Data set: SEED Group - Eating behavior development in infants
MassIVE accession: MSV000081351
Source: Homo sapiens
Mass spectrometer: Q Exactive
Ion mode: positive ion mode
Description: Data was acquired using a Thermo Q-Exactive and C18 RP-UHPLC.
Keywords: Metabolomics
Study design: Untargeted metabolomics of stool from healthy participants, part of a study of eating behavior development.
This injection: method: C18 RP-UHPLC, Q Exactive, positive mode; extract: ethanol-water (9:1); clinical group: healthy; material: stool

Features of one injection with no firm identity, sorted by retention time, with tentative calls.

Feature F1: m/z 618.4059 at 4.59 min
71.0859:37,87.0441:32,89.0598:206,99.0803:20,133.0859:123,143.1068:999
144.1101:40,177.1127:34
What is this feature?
[M+NH4]+ of C28H56O13, probably CCCCCC(=O)OCCOCCOCCOCCOCCOCCOCCOCCOCCOCCOCCO. Confidence 0.72.
Assigned peaks: m/z 143.1068 C8H15O2+; m/z 89.0598 C4H9O2+
Structure candidates for C28H56O13 [M+NH4]+, most likely first: CCCCCC(=O)OCCOCCOCCOCCOCCOCCOCCOCCOCCOCCOCCO 0.72; CCC(C)(C)C(=O)OCCOCCOCCOCCOCCOCCOCCOCCOCCOCCOCCO 0.03; something else 0.25

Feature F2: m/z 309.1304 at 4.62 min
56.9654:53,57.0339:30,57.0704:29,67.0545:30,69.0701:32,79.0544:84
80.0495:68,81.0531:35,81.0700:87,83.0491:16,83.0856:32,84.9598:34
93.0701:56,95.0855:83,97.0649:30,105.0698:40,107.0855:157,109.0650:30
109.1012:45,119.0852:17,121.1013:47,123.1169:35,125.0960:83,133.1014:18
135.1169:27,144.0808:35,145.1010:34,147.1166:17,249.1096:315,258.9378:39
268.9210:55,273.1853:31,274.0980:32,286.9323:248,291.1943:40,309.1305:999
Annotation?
Tentative composition C14H22NaO6+. Confidence 0.56.
Assigned peaks: m/z 309.1305 C14H22NaO6+ precursor; m/z 249.1096 C12H18NaO4+ (C2H4O2 lost); m/z 147.1166 C11H15+ (C3H7NaO6 lost); m/z 145.1010 C11H13+ (C3H9NaO6 lost); m/z 135.1169 C10H15+ (C4H7NaO6 lost); m/z 125.0960 C8H13O+ (C6H9NaO5 lost); m/z 123.1169 C9H15+ (C5H7NaO6 lost); m/z 121.1013 C9H13+ (C5H9NaO6 lost); m/z 119.0852 C9H11+ (C5H11NaO6 lost); m/z 109.1012 C8H13+; m/z 109.0650 C7H9O+; m/z 107.0855 C8H11+; m/z 105.0698 C8H9+; m/z 97.0649 C6H9O+; m/z 95.0855 C7H11+; m/z 93.0701 C7H9+; m/z 83.0856 C6H11+; m/z 83.0491 C5H7O+; m/z 81.0700 C6H9+; m/z 79.0544 C6H7+; m/z 69.0701 C5H9+; m/z 67.0545 C5H7+; m/z 57.0704 C4H9+; m/z 57.0339 C3H5O+

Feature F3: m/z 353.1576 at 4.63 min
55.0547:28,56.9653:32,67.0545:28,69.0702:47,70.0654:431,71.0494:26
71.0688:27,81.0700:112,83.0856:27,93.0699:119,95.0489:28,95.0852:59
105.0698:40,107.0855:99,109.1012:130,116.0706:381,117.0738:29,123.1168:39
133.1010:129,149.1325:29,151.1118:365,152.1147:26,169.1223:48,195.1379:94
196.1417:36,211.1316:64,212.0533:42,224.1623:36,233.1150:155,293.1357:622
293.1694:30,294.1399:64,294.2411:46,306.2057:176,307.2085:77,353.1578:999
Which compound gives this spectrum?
Precursor loses C2H4O2 to 293.1357. Low-mass fragments fit 169.1223 C10H17O2+, 151.1118 C10H15O+, 123.1168 C9H15+, 116.0706 C5H10NO2+, 109.1012 C8H13+, 107.0855 C8H11+, 105.0698 C8H9+, 95.0852 C7H11+, 93.0699 C7H9+, 81.0700 C6H9+, 70.0654 C4H8N+, 69.0702 C5H9+.

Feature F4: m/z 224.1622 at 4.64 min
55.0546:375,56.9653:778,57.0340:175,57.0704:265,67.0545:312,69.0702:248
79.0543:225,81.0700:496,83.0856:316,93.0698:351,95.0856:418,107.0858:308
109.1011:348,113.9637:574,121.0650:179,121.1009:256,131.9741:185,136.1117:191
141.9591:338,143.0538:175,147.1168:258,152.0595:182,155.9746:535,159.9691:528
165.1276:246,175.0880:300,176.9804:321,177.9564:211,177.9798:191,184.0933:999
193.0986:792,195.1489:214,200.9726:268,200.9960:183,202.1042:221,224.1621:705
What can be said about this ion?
Ion formula C11H23NNaO2+; adduct and structure open. This ion alone may not settle the call. Much of the strong signal is not assigned to this ion.

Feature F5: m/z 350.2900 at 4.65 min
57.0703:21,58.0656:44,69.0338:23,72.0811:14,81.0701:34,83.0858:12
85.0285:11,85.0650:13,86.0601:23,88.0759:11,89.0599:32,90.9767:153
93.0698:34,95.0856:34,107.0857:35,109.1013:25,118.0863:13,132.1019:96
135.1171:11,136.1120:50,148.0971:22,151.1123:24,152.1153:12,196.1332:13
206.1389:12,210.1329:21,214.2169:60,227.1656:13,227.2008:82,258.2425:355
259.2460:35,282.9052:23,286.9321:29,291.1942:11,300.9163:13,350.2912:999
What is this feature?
Likely formula C18H40NO5 ([M]+, ion C18H40NO5+). Confidence 0.79.
Assigned peaks: m/z 350.2912 C18H40NO5+ precursor; m/z 258.2425 C15H32NO2+ (C3H8O3 lost); m/z 214.2169 C13H28NO+ (C5H12O4 lost); m/z 210.1329 C8H20NO5+ (C10H20 lost); m/z 151.1123 C10H15O+ (C8H25NO4 lost); m/z 148.0971 C6H14NO3+; m/z 136.1120 C9H14N+; m/z 132.1019 C6H14NO2+; m/z 109.1013 C8H13+; m/z 107.0857 C8H11+; m/z 95.0856 C7H11+; m/z 93.0698 C7H9+; m/z 86.0601 C4H8NO+; m/z 81.0701 C6H9+; m/z 69.0338 C4H5O+; m/z 58.0656 C3H8N+; m/z 57.0703 C4H9+
Structure candidates for C18H40NO5 [M]+, most likely first: CCCCCCCCCC[N+](CCO)(CC(O)CO)CC(O)CO (in silico) 0.18; something else 0.82

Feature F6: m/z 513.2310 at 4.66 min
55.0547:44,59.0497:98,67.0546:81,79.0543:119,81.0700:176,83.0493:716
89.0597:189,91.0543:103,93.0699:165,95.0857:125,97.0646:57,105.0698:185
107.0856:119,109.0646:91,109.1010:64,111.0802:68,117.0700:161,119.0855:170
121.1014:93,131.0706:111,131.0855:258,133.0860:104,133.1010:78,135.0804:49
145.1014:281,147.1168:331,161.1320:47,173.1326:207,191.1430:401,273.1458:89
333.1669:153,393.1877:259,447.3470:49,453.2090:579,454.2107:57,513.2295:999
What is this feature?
Likely formula C23H38O11 ([M+Na]+, ion C23H38NaO11+). This ion alone may not settle the call. Confidence 0.77.
Assigned peaks: m/z 513.2295 C23H38NaO11+ precursor; m/z 453.2090 C21H34NaO9+ (C2H4O2 lost); m/z 393.1877 C19H30NaO7+ (C4H8O4 lost); m/z 333.1669 C17H26NaO5+ (C6H12O6 lost); m/z 273.1458 C15H22NaO3+; m/z 191.1430 C13H19O+; m/z 173.1326 C13H17+; m/z 161.1320 C12H17+; m/z 147.1168 C11H15+; m/z 145.1014 C11H13+; m/z 135.0804 C9H11O+; m/z 131.0855 C10H11+; m/z 131.0706 C6H11O3+; m/z 121.1014 C9H13+; m/z 119.0855 C9H11+; m/z 117.0700 C9H9+; m/z 111.0802 C7H11O+; m/z 109.1010 C8H13+; m/z 109.0646 C7H9O+; m/z 107.0856 C8H11+; m/z 105.0698 C8H9+; m/z 97.0646 C6H9O+; m/z 95.0857 C7H11+; m/z 93.0699 C7H9+; m/z 91.0543 C7H7+; m/z 89.0597 C4H9O2+; m/z 83.0493 C5H7O+; m/z 81.0700 C6H9+; m/z 79.0543 C6H7+; m/z 67.0546 C5H7+; m/z 59.0497 C3H7O+; m/z 55.0547 C4H7+

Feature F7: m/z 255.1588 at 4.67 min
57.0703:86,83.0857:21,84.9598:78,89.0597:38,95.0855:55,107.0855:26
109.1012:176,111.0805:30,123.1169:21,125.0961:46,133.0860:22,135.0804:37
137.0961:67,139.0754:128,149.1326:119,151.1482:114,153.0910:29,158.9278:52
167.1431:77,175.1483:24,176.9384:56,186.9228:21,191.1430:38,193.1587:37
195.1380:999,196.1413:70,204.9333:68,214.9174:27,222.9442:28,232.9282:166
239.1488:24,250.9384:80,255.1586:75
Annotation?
Likely formula C14H22O4 ([M+H]+, ion C14H23O4+). Confidence 0.88.
Assigned peaks: m/z 255.1586 C14H23O4+ precursor; m/z 195.1380 C12H19O2+ (C2H4O2 lost); m/z 167.1431 C11H19O+ (C3H4O3 lost); m/z 151.1482 C11H19+ (C3H4O4 lost); m/z 149.1326 C11H17+ (C3H6O4 lost); m/z 139.0754 C8H11O2+ (C6H12O2 lost); m/z 137.0961 C9H13O+ (C5H10O3 lost); m/z 125.0961 C8H13O+ (C6H10O3 lost); m/z 109.1012 C8H13+ (C6H10O4 lost); m/z 95.0855 C7H11+ (C7H12O4 lost); m/z 57.0703 C4H9+ (C10H14O4 lost)

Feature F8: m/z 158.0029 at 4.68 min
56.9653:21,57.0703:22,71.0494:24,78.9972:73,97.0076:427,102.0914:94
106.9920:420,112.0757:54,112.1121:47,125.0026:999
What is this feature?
Not annotated.

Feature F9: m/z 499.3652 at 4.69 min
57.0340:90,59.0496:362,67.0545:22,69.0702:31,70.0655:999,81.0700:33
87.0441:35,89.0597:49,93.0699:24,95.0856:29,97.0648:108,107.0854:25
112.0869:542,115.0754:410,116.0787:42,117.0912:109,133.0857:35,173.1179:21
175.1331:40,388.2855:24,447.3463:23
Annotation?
Tentative composition C24H52NO9+. What was isolated is the M+1 isotope of that ion. Confidence 0.73.

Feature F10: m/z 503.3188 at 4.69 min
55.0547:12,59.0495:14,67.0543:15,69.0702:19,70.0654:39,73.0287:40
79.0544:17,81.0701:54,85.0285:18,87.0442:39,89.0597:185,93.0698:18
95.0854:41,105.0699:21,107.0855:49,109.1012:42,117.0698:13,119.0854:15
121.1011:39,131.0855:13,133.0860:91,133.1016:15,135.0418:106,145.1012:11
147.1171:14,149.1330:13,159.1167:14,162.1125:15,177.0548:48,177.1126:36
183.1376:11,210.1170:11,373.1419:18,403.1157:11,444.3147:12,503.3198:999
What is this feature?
Low-mass fragments fit 162.1125 C7H16NO3+, 159.1167 C12H15+, 149.1330 C11H17+, 147.1171 C11H15+, 145.1012 C11H13+, 131.0855 C10H11+, 121.1011 C9H13+, 119.0854 C9H11+, 117.0698 C9H9+, 109.1012 C8H13+, 107.0855 C8H11+, 105.0699 C8H9+, 95.0854 C7H11+, 93.0698 C7H9+, 89.0597 C4H9O2+, 87.0442 C4H7O2+, 85.0285 C4H5O2+, 81.0701 C6H9+, 79.0544 C6H7+, 73.0287 C3H5O2+, 70.0654 C4H8N+, 69.0702 C5H9+, 67.0543 C5H7+, 59.0495 C3H7O+, 55.0547 C4H7+.

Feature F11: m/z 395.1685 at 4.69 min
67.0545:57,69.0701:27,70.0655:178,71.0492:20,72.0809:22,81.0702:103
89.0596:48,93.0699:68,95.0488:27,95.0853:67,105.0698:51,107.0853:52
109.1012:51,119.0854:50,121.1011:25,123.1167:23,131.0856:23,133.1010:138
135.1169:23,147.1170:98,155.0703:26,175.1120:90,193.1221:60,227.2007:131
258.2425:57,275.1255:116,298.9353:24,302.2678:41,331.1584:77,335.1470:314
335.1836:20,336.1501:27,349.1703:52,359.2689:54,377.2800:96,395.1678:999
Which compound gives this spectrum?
Precursor loses C2H4O2 to 335.1470. Low-mass fragments fit 155.0703 C8H11O3+, 147.1170 C11H15+, 135.1169 C10H15+, 131.0856 C10H11+, 123.1167 C9H15+, 121.1011 C9H13+, 119.0854 C9H11+, 109.1012 C8H13+, 107.0853 C8H11+, 105.0698 C8H9+, 95.0853 C7H11+, 93.0699 C7H9+, 89.0596 C4H9O2+, 81.0702 C6H9+, 72.0809 C4H10N+, 71.0492 C4H7O+, 70.0655 C4H8N+, 69.0701 C5H9+, 67.0545 C5H7+.

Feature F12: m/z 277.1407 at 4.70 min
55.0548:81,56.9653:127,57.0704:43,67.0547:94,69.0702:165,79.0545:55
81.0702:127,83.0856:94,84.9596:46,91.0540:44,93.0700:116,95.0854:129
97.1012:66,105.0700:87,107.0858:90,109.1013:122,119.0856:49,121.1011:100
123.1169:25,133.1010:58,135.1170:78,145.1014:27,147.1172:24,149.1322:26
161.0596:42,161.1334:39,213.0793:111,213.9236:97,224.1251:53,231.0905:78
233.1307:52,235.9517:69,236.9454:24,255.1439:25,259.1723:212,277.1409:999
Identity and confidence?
Likely formula C14H22O4 ([M+Na]+, ion C14H22NaO4+). A better scan would help confirm this. Confidence 0.84.
Assigned peaks: m/z 277.1409 C14H22NaO4+ precursor; m/z 161.1334 C12H17+ (C2H5NaO4 lost); m/z 149.1322 C11H17+ (C3H5NaO4 lost); m/z 147.1172 C11H15+ (C3H7NaO4 lost); m/z 145.1014 C11H13+ (C3H9NaO4 lost); m/z 135.1170 C10H15+ (C4H7NaO4 lost); m/z 123.1169 C9H15+ (C5H7NaO4 lost); m/z 121.1011 C9H13+ (C5H9NaO4 lost); m/z 119.0856 C9H11+ (C5H11NaO4 lost); m/z 109.1013 C8H13+ (C6H9NaO4 lost); m/z 107.0858 C8H11+ (C6H11NaO4 lost); m/z 105.0700 C8H9+ (C6H13NaO4 lost); m/z 97.1012 C7H13+ (C7H9NaO4 lost); m/z 95.0854 C7H11+ (C7H11NaO4 lost); m/z 93.0700 C7H9+ (C7H13NaO4 lost); m/z 91.0540 C7H7+ (C7H15NaO4 lost); m/z 83.0856 C6H11+ (C8H11NaO4 lost); m/z 81.0702 C6H9+ (C8H13NaO4 lost); m/z 79.0545 C6H7+ (C8H15NaO4 lost); m/z 69.0702 C5H9+; m/z 67.0547 C5H7+; m/z 57.0704 C4H9+; m/z 55.0548 C4H7+

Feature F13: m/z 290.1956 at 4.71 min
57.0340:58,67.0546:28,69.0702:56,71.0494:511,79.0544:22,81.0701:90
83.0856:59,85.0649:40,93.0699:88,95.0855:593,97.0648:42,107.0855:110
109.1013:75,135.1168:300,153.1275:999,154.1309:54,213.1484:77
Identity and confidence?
Likely formula C14H24O5 ([M+NH4]+, ion C14H28NO5+). Confidence 0.83.
Assigned peaks: m/z 213.1484 C12H21O3+ (C2H7NO2 lost); m/z 153.1275 C10H17O+ (C4H11NO4 lost); m/z 135.1168 C10H15+ (C4H13NO5 lost); m/z 109.1013 C8H13+ (C6H15NO5 lost); m/z 107.0855 C8H11+ (C6H17NO5 lost); m/z 97.0648 C6H9O+ (C8H19NO4 lost); m/z 95.0855 C7H11+ (C7H17NO5 lost); m/z 93.0699 C7H9+ (C7H19NO5 lost); m/z 83.0856 C6H11+; m/z 81.0701 C6H9+; m/z 71.0494 C4H7O+; m/z 69.0702 C5H9+; m/z 57.0340 C3H5O+

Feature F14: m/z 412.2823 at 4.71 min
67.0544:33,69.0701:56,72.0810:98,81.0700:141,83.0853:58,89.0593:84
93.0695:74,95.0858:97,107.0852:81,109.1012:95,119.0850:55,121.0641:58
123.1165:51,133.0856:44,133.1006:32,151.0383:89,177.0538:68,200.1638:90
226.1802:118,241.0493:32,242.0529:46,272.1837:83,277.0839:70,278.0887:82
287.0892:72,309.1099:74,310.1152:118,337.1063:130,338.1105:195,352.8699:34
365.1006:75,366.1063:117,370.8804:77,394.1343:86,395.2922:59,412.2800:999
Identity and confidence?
Ion formula C24H39NNaO3+; adduct and structure open. This ion alone may not settle the call. Confidence 0.98.
Assigned peaks: m/z 412.2800 C24H39NNaO3+ precursor; m/z 226.1802 C13H24NO2+ (C11H15NaO lost); m/z 200.1638 C11H22NO2+; m/z 177.0538 C10H9O3+; m/z 151.0383 C8H7O3+; m/z 123.1165 C9H15+; m/z 121.0641 C8H9O+; m/z 119.0850 C9H11+; m/z 109.1012 C8H13+; m/z 107.0852 C8H11+; m/z 95.0858 C7H11+; m/z 93.0695 C7H9+; m/z 83.0853 C6H11+; m/z 81.0700 C6H9+; m/z 72.0810 C4H10N+; m/z 69.0701 C5H9+; m/z 67.0544 C5H7+

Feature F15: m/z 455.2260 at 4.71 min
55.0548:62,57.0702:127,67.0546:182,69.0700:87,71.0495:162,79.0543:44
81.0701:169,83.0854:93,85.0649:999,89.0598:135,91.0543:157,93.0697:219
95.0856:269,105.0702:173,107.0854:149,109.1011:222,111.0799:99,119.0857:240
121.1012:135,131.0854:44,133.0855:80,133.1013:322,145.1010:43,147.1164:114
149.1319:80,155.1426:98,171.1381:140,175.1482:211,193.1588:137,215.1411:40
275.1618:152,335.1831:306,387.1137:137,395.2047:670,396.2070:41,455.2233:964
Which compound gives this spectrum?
Likely formula C21H36O9 ([M+Na]+, ion C21H36NaO9+). Confidence 0.77.
Assigned peaks: m/z 455.2233 C21H36NaO9+ precursor; m/z 395.2047 C19H32NaO7+ (C2H4O2 lost); m/z 335.1831 C17H28NaO5+ (C4H8O4 lost); m/z 275.1618 C15H24NaO3+ (C6H12O6 lost); m/z 193.1588 C13H21O+; m/z 175.1482 C13H19+; m/z 171.1381 C10H19O2+; m/z 155.1426 C10H19O+; m/z 149.1319 C11H17+; m/z 147.1164 C11H15+; m/z 145.1010 C11H13+; m/z 131.0854 C10H11+; m/z 121.1012 C9H13+; m/z 119.0857 C9H11+; m/z 111.0799 C7H11O+; m/z 109.1011 C8H13+; m/z 107.0854 C8H11+; m/z 105.0702 C8H9+; m/z 95.0856 C7H11+; m/z 93.0697 C7H9+; m/z 91.0543 C7H7+; m/z 89.0598 C4H9O2+; m/z 85.0649 C5H9O+; m/z 83.0854 C6H11+; m/z 81.0701 C6H9+; m/z 79.0543 C6H7+; m/z 71.0495 C4H7O+; m/z 69.0700 C5H9+; m/z 67.0546 C5H7+; m/z 57.0702 C4H9+; m/z 55.0548 C4H7+

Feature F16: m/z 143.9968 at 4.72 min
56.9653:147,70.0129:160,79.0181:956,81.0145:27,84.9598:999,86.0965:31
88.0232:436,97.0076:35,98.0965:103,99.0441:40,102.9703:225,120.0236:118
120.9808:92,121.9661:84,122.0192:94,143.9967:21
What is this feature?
Low-mass fragments fit 79.0181 C5H3O+.
